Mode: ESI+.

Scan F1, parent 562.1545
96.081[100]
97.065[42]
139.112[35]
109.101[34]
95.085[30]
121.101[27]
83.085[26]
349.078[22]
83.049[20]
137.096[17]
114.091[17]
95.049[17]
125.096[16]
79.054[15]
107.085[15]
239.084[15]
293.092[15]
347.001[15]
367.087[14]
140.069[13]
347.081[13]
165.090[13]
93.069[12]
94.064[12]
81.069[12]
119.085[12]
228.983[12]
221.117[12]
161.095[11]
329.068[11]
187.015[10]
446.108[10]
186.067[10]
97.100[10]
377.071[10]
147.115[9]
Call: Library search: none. Formula: undetermined. Small ions: 139.112 C9H15O+, 137.096 C9H13O+, 125.096 C8H13O+, 121.101 C9H13+, 114.091 C6H12NO+, 109.101 C8H13+, 107.085 C8H11+, 97.065 C6H9O+, 96.081 C6H10N+, 95.085 C7H11+, 95.049 C6H7O+, 83.085 C6H11+, 83.049 C5H7O+, 79.054 C6H7+. Retention 15.7 min.

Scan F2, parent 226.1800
198.185[100] (C12H24NO+ (CO lost))
226.180[50] (precursor)
142.123[7] (C8H16NO+ (C5H8O lost))
170.117[5] (C9H16NO2+ (C4H8 lost))
Call: Tentatively 5-(dibutylamino)-5-oxopentanoic acid, CCCCN(CCCC)C(=O)CCCC(=O)O or a related isomer (C13H25NO3, [M+H-H2O]+). Retention 15.7 min.
Chance of each structure for C13H25NO3 [M+H-H2O]+: 5-(dibutylamino)-5-oxopentanoic acid, CCCCN(CCCC)C(=O)CCCC(=O)O (0.33); 5-[bis(2-methylpropyl)amino]-5-oxopentanoic acid, CC(C)CN(CC(C)C)C(=O)CCCC(=O)O (0.06); something else (0.61)

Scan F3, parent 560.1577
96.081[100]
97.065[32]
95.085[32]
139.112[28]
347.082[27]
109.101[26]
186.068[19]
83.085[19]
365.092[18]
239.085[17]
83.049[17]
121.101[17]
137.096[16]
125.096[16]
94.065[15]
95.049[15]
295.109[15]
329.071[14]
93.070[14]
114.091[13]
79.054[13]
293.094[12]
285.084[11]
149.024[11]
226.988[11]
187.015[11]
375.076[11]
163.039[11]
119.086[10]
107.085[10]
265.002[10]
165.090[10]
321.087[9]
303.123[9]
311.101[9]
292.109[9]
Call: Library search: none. Formula: undetermined. Small ions: 139.112 C9H15O+, 137.096 C9H13O+, 125.096 C8H13O+, 121.101 C9H13+, 119.086 C9H11+, 114.091 C6H12NO+, 109.101 C8H13+, 97.065 C6H9O+, 96.081 C6H10N+, 95.085 C7H11+, 95.049 C6H7O+, 94.065 C6H8N+, 93.070 C7H9+, 83.085 C6H11+, 83.049 C5H7O+, 79.054 C6H7+. Retention 15.9 min.

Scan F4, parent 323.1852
161.132[100] (C12H17+ (C6H10O5 lost))
185.132[67] (C14H17+ (C4H10O5 lost))
149.023[58] (C8H5O3+ (C10H22O2 lost))
133.101[33] (C10H13+ (C8H14O5 lost))
119.085[31] (C9H11+)
207.065[27] (C11H11O4+ (C7H16O lost))
163.039[24] (C9H7O3+ (C9H20O2 lost))
105.070[24] (C8H9+)
189.055[23]
143.086[22] (C11H11+ (C7H16O5 lost))
203.143[20] (C14H19O+ (C4H8O4 lost))
199.148[18] (C15H19+ (C3H8O5 lost))
129.070[18] (C10H9+ (C8H18O5 lost))
95.085[17] (C7H11+)
91.054[16] (C7H7+)
157.101[16] (C12H13+ (C6H14O5 lost))
159.117[15] (C12H15+ (C6H12O5 lost))
81.070[15] (C6H9+)
93.070[14] (C7H9+)
145.101[14] (C11H13+ (C7H14O5 lost))
117.070[13] (C9H9+)
147.116[13] (C11H15+ (C7H12O5 lost))
245.153[13] (C16H21O2+ (C2H6O3 lost))
231.119[12]
217.085[12]
131.085[11] (C10H11+ (C8H16O5 lost))
107.085[11] (C8H11+)
79.054[9] (C6H7+)
189.091[9] (C12H13O2+ (C6H14O3 lost))
163.074[8] (C10H11O2+ (C8H16O3 lost))
171.117[8] (C13H15+ (C5H12O5 lost))
201.164[8] (C15H21+ (C3H6O5 lost))
121.101[7] (C9H13+)
177.091[7] (C11H13O2+ (C7H14O3 lost))
147.081[7] (C10H11O+ (C8H16O4 lost))
135.117[7] (C10H15+ (C8H12O5 lost))
Call: C18H27O5+; most likely C18H26O5 as [M+H]+. No structure assigned. Retention 15.9 min.

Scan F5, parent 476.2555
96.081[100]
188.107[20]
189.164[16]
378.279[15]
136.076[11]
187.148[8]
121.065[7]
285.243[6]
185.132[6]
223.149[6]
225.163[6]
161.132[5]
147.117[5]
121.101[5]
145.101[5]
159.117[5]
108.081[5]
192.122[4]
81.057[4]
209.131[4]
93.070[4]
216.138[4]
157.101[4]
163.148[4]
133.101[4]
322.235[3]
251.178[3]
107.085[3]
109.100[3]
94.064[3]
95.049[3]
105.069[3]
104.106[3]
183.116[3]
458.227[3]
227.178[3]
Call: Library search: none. Ranked ion formulas (unconfirmed): C26H39NO5P+ (97% of fragment height). Mass differences fit H3PO4 to 378.279. Small ions: 161.132 C12H17+, 147.117 C11H15+, 136.076 C8H10NO+, 121.065 C8H9O+, 96.081 C6H10N+. Retention 16.1 min.

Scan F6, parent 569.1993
305.098[100]
569.201[80] (precursor)
403.173[71]
453.115[55] (C22H22NaO9+ (C6H12O2 lost))
305.062[34]
149.023[24] (C8H5O3+)
171.005[16]
403.133[11]
145.101[8] (C11H13+)
286.208[6]
203.026[5]
101.104[5]
170.912[5]
404.173[5]
489.201[5]
207.201[5]
475.337[5]
264.855[5]
287.087[5]
220.195[4]
365.186[4]
230.832[4]
Call: C28H34NaO11+; most likely C28H34O11 as [M+Na]+. No structure assigned. Class: Carboxylic acids and derivatives. Retention 16.1 min.

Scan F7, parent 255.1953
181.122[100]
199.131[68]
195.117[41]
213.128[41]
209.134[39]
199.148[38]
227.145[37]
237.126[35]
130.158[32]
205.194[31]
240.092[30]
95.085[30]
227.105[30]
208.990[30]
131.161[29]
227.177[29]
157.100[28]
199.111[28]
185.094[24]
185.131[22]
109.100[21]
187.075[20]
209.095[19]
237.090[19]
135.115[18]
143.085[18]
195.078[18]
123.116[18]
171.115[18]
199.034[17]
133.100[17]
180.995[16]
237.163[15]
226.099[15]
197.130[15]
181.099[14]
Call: Ion formula C15H27O3+; adduct and structure open. A better scan would help confirm this. Retention 16.1 min.

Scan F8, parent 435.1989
435.198[100] (precursor)
149.023[15] (C8H5O3+)
183.099[15] (C8H16NaO3+)
121.039[12]
207.065[11] (C11H11O4+)
163.040[9] (C9H7O3+)
189.055[8] (C11H9O3+)
155.068[5] (C6H12NaO3+)
113.023[5] (C5H5O3+)
417.276[5]
349.127[4]
335.121[4]
235.033[3]
221.080[3]
121.101[3] (C9H13+)
81.070[2] (C6H9+)
389.243[2]
52.911[2]
139.049[2]
161.097[2] (C11H13O+)
213.126[2] (C15H17O+)
95.085[2] (C7H11+)
249.841[2]
149.132[2] (C11H17+)
133.101[2] (C10H13+)
81.888[2]
110.995[2]
417.228[2]
98.984[2]
114.020[2]
147.116[2] (C11H15+)
58.926[2]
74.078[2]
Call: C21H32NaO8+; most likely C21H32O8 as [M+Na]+. No structure assigned. Class: Benzene and substituted derivatives. Retention 16.4 min.

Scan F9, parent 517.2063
149.023[100] (C8H5O3+)
207.065[45] (C11H11O4+)
293.139[38] (C16H21O5+)
253.107[35] (C13H17O5+)
189.055[14] (C11H9O3+)
419.165[5]
167.033[4]
217.085[4]
184.072[3]
355.080[3]
373.091[3]
126.023[3]
161.114[2]
270.040[2]
Call: C27H33O10+; most likely C27H32O10 as [M+H]+. No structure assigned. Retention 16.5 min.

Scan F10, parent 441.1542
149.023[100] (C8H5O3+)
189.055[20] (C11H9O3+)
217.086[10] (C13H13O3+)
383.113[8] (C21H19O7+ (C3H6O lost))
401.123[6] (C21H21O8+ (C3H4 lost))
235.097[6] (C13H15O4+)
69.070[6] (C5H9+)
207.065[3]
Call: Tentatively pharacine, O=C1OCCCCOC(=O)c2ccc(cc2)C(=O)OCCCCOC(=O)c2ccc1cc2 or a related isomer (C24H24O8, [M+H]+). Class: Benzene and substituted derivatives. Retention 16.9 min.

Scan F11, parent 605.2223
149.023[100] (C8H5O3+)
193.049[53] (C10H9O4+)
217.086[49] (C13H13O3+)
117.054[36] (C5H9O3+)
163.039[34] (C9H7O3+)
341.066[27] (C18H13O7+)
415.138[14] (C22H23O8+ (C8H14O5 lost))
261.112[13] (C15H17O4+)
255.086[12] (C12H15O6+)
385.092[12] (C20H17O8+)
283.081[11] (C13H15O7+)
323.150[10]
207.065[9] (C11H11O4+)
69.070[8] (C5H9+)
199.076[7] (C13H11O2+)
59.049[6] (C3H7O+)
351.142[6] (C18H23O7+)
359.074[5]
543.182[4]
471.163[4]
309.095[4]
441.151[3]
279.123[3]
133.028[3]
427.137[3]
403.174[2]
Call: C30H37O13+; most likely C30H36O13 as [M+H]+. No structure assigned. Retention 17.1 min.

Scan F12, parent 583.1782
583.178[100] (precursor)
193.049[21] (C10H9O4+)
279.123[19] (C15H19O5+)
149.023[17] (C8H5O3+)
101.060[10] (C5H9O2+)
373.125[7] (C18H22NaO7+)
305.064[7] (C15H13O7+)
184.073[6] (C9H12O4+•)
145.100[4] (C11H13+)
217.085[3] (C13H13O3+)
51.991[3]
290.238[3]
102.062[3]
60.001[3]
244.247[3]
122.080[3]
Call: Tentative composition C28H32NaO12+. Retention 17.2 min.

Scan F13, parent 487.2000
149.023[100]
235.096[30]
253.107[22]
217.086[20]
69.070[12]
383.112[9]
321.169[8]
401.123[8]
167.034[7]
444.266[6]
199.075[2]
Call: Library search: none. Ranked ion formulas (unconfirmed): C23H35O9S+ (79% of fragment height). Small ions: 69.070 C5H9+. Retention 17.4 min.

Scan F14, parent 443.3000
71.085[100] (C5H11+)
149.023[88] (C8H5O3+)
57.070[33] (C4H9+)
431.999[28]
109.101[27] (C8H13+)
189.055[26] (C11H9O3+)
123.117[25] (C9H15+)
341.066[24]
145.100[22] (C11H13+)
133.101[20] (C10H13+)
161.096[18] (C11H13O+)
109.064[18] (C7H9O+)
159.117[17] (C12H15+)
143.085[17] (C11H11+)
121.101[16] (C9H13+)
81.069[16] (C6H9+)
433.004[16]
135.117[16] (C10H15+)
93.070[16] (C7H9+)
161.132[16] (C12H17+)
95.085[15] (C7H11+)
197.132[15] (C15H17+)
211.148[13] (C16H19+)
135.080[13] (C9H11O+)
107.086[12] (C8H11+)
147.080[11] (C10H11O+)
193.048[11] (C10H9O4+)
127.038[10] (C6H7O3+)
83.085[10] (C6H11+)
323.200[10]
95.049[9] (C6H7O+)
119.086[9] (C9H11+)
97.939[9]
105.069[9] (C8H9+)
327.108[9]
213.128[9] (C15H17O+)
Call: Tentative composition C24H43O7+. Retention 17.4 min.

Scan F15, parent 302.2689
226.217[100] (C14H28NO+ (C3H8O2 lost))
120.102[6] (C5H14NO2+ (C12H22O lost))
Call: C17H36NO3+; most likely C17H35NO3 as [M+H]+. No structure assigned. Retention 17.7 min.

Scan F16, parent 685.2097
403.136[100] (C19H24NaO8+)
305.063[90] (C13H14NaO7+)
641.365[33]
541.133[30]
685.218[17]
149.023[7] (C8H5O3+)
306.066[7]
404.137[7]
343.186[7]
117.054[5] (C5H9O3+)
186.221[5]
542.132[5]
193.047[4] (C8H10NaO4+)
261.123[4]
323.111[3]
145.101[3]
113.072[3]
380.942[3]
Call: Tentative composition C32H38NaO15+. Retention 18.1 min.

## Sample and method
Source given for the study: environmental samples
Acquired on: Q Exactive
Preparation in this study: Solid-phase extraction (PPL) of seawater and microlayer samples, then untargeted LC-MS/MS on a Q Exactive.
Extract: solid-phase extraction (PPL)
Setting: seaspray mesocosm
Material: dissolved organic matter
Study: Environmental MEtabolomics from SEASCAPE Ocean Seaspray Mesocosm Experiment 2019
